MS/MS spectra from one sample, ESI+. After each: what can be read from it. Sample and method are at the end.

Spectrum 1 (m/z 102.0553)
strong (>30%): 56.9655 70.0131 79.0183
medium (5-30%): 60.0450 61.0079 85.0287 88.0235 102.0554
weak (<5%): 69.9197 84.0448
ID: Best ion formula, uncertain: C4H8NO2+. Some main peaks are unassigned, so the spectrum may be mixed. Retention time: 228 s.

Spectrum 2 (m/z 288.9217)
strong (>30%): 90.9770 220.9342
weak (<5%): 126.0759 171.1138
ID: Reads as inorganic or metal-containing ion. Retention time: 229 s.

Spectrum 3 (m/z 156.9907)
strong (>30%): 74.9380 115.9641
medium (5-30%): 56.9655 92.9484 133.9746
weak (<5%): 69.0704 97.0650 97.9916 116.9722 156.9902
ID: Reads as inorganic or metal-containing ion. Retention time: 231 s.

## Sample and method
Acquired on: Q Exactive Plus
Run type: blank
Method: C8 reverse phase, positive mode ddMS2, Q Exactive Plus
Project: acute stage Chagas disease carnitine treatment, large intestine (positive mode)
